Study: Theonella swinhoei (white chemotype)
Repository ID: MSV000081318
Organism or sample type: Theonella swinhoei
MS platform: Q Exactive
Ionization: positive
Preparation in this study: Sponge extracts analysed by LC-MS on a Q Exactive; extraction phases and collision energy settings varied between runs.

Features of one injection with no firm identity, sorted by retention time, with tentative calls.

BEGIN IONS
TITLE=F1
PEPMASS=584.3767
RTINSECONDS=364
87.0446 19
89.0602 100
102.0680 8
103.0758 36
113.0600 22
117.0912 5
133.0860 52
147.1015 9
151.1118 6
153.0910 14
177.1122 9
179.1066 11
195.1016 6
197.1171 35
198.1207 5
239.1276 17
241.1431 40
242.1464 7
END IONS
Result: Low-mass fragments fit 113.0600 C6H9O2+, 103.0758 C5H11O2+, 89.0602 C4H9O2+, 87.0446 C4H7O2+. Commonly read as 89.0602 (polyethylene glycol unit), though other structures fit.

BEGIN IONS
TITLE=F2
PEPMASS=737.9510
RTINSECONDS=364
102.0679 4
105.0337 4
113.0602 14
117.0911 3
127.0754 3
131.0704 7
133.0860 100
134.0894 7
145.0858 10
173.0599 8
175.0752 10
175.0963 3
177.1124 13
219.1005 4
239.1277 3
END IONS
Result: Low-mass fragments fit 131.0704 C6H11O3+, 113.0602 C6H9O2+.

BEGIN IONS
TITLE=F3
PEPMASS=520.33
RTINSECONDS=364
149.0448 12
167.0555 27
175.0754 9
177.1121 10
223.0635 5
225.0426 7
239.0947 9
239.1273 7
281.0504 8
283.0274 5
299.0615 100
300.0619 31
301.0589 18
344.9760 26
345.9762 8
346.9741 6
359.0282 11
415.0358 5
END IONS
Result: Likely siloxane background ion. (p = 0.95)

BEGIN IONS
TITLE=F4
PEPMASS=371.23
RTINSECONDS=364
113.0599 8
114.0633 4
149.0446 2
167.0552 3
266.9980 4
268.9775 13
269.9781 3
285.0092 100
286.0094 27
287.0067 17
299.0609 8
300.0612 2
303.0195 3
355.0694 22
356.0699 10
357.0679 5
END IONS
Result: Likely siloxane background ion. (p = 0.95)

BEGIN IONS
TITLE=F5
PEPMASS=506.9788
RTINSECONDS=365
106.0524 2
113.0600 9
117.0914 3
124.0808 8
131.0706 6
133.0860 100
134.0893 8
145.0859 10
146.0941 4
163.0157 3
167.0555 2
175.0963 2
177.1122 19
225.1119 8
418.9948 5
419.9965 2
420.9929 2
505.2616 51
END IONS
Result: Low-mass fragments fit 131.0706 C6H11O3+, 113.0600 C6H9O2+.

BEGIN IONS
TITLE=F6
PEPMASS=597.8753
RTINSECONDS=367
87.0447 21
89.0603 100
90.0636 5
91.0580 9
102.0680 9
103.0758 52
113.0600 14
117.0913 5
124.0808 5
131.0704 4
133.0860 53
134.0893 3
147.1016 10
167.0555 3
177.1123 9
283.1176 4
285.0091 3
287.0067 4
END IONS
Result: Low-mass fragments fit 117.0913 C6H13O2+, 113.0600 C6H9O2+, 103.0758 C5H11O2+, 89.0603 C4H9O2+, 87.0447 C4H7O2+. Commonly read as 89.0603 (polyethylene glycol unit), though other structures fit.

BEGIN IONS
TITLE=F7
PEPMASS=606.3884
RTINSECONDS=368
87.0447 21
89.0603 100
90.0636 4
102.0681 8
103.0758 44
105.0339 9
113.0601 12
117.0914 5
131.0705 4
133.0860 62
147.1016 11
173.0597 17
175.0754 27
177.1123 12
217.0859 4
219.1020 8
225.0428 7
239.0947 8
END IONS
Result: Low-mass fragments fit 113.0601 C6H9O2+, 103.0758 C5H11O2+, 89.0603 C4H9O2+, 87.0447 C4H7O2+. Commonly read as 89.0603 (polyethylene glycol unit), though other structures fit.

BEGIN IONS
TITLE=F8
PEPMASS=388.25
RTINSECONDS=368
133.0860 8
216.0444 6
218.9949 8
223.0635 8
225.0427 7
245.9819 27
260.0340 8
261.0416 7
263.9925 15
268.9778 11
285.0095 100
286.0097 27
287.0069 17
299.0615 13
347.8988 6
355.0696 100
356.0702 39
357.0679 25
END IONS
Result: Likely siloxane background ion. (p = 0.95)

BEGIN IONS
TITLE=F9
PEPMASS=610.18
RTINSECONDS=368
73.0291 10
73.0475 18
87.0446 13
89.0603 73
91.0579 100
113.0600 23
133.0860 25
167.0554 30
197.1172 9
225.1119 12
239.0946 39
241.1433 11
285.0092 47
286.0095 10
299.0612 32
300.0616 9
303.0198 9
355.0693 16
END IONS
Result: Low-mass fragments fit 113.0600 C6H9O2+, 89.0603 C4H9O2+, 87.0446 C4H7O2+, 73.0291 C3H5O2+. Commonly read as 89.0603 (polyethylene glycol unit), though other structures fit.

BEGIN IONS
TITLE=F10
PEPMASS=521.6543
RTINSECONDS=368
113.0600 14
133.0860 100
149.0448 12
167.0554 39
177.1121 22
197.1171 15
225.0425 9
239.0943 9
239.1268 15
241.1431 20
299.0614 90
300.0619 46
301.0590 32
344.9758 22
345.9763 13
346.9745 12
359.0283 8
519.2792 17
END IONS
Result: Low-mass fragments fit 113.0600 C6H9O2+.

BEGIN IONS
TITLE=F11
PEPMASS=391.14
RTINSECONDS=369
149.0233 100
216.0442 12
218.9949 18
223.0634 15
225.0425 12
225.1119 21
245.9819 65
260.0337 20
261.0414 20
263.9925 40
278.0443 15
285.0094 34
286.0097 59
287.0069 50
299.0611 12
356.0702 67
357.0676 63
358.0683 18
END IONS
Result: Unassigned.

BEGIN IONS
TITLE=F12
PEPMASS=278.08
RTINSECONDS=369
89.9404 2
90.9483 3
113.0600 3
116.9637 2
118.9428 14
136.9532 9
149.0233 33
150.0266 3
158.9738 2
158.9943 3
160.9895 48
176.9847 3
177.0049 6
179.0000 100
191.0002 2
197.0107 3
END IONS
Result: Likely metal adduct ion. (p = 0.59)

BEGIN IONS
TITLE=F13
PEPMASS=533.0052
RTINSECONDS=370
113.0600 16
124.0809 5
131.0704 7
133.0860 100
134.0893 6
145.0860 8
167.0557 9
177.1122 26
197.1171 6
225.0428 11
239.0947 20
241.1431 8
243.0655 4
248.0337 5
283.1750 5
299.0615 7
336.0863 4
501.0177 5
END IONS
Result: Low-mass fragments fit 131.0704 C6H11O3+, 113.0600 C6H9O2+.

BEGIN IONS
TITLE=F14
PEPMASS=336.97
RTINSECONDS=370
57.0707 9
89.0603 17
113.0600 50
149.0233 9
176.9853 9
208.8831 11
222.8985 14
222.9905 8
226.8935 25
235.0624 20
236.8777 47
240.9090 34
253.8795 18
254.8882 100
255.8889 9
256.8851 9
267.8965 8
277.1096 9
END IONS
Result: Low-mass fragments fit 113.0600 C6H9O2+, 89.0603 C4H9O2+, 57.0707 C4H9+. Commonly read as 89.0603 (polyethylene glycol unit), though other structures fit.

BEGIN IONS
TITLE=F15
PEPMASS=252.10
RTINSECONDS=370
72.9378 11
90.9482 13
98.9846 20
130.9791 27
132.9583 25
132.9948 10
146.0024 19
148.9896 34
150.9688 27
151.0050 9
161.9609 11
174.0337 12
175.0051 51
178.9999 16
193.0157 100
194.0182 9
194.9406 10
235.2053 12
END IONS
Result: Reads as iron adduct ion (FeC7H22N3O3+). (p = 0.85)

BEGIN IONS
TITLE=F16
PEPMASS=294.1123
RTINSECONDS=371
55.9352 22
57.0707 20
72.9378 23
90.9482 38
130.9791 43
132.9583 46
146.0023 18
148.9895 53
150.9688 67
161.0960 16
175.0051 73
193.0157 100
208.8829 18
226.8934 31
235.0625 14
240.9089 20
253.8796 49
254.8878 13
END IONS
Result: Reads as iron adduct ion (FeC11H26O5+). (p = 0.64)

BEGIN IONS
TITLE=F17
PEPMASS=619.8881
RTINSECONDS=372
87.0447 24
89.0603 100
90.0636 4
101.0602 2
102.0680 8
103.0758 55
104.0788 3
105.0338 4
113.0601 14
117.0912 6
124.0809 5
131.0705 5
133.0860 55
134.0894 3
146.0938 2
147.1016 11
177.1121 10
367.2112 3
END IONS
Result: Low-mass fragments fit 117.0912 C6H13O2+, 113.0601 C6H9O2+, 103.0758 C5H11O2+, 89.0603 C4H9O2+, 87.0447 C4H7O2+. Commonly read as 89.0603 (polyethylene glycol unit), though other structures fit.

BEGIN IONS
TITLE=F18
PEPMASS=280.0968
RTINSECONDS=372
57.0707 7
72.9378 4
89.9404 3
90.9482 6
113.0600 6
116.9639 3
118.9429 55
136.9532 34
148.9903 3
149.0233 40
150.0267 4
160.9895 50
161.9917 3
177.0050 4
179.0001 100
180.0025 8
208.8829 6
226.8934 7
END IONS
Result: Low-mass fragments fit 113.0600 C6H9O2+, 57.0707 C4H9+.

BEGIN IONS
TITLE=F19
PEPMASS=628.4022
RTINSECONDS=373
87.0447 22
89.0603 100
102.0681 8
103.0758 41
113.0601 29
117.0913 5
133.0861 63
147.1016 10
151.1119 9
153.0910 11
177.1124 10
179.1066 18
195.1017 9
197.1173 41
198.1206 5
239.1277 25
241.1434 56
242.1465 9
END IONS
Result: Low-mass fragments fit 133.0861 C6H13O3+, 117.0913 C6H13O2+, 113.0601 C6H9O2+, 103.0758 C5H11O2+, 89.0603 C4H9O2+, 87.0447 C4H7O2+. Commonly read as 133.0861 (polyethylene glycol unit), 89.0603 (polyethylene glycol unit), though other structures fit.

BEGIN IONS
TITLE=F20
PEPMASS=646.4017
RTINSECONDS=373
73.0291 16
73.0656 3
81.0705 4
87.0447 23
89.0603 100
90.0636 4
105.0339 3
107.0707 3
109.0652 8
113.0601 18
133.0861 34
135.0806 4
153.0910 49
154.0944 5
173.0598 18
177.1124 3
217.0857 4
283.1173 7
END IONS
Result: Low-mass fragments fit 133.0861 C6H13O3+, 113.0601 C6H9O2+, 109.0652 C7H9O+, 89.0603 C4H9O2+, 87.0447 C4H7O2+, 73.0291 C3H5O2+. Commonly read as 133.0861 (polyethylene glycol unit), 89.0603 (polyethylene glycol unit), though other structures fit.

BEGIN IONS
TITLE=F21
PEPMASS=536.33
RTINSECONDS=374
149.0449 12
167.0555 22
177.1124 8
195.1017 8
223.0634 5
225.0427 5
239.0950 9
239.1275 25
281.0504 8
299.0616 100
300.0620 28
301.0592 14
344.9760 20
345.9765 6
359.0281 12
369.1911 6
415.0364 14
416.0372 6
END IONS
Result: Likely siloxane background ion. (p = 0.95)

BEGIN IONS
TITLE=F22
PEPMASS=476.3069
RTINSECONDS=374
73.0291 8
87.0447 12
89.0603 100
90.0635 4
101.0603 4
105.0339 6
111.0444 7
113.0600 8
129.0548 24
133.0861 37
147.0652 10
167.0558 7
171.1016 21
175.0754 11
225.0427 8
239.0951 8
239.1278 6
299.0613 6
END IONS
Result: Low-mass fragments fit 133.0861 C6H13O3+, 129.0548 C6H9O3+, 113.0600 C6H9O2+, 111.0444 C6H7O2+, 89.0603 C4H9O2+, 87.0447 C4H7O2+, 73.0291 C3H5O2+. Commonly read as 133.0861 (polyethylene glycol unit), 89.0603 (polyethylene glycol unit), though other structures fit.

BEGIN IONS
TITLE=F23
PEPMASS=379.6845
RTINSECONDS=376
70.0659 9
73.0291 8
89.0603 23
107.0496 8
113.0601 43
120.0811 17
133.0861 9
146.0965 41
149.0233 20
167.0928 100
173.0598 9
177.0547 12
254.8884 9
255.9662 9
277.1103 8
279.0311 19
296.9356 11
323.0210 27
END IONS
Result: Low-mass fragments fit 146.0965 C10H12N+, 133.0861 C6H13O3+, 120.0811 C8H10N+, 113.0601 C6H9O2+, 107.0496 C7H7O+, 89.0603 C4H9O2+, 73.0291 C3H5O2+, 70.0659 C4H8N+. Commonly read as 120.0811 (phenylalanine immonium), 89.0603 (polyethylene glycol unit), though other structures fit.

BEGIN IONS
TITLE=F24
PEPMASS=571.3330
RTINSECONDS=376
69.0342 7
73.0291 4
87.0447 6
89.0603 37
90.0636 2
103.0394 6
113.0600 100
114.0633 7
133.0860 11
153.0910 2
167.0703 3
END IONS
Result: Low-mass fragments fit 113.0600 C6H9O2+, 103.0394 C4H7O3+, 89.0603 C4H9O2+, 87.0447 C4H7O2+, 69.0342 C4H5O+. Commonly read as 89.0603 (polyethylene glycol unit), though other structures fit.

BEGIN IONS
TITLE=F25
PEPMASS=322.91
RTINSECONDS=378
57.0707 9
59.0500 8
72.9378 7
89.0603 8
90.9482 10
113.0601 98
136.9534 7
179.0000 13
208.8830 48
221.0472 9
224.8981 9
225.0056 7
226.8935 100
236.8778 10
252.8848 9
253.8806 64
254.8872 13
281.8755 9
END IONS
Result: Low-mass fragments fit 113.0601 C6H9O2+, 89.0603 C4H9O2+, 59.0500 C3H7O+, 57.0707 C4H9+.
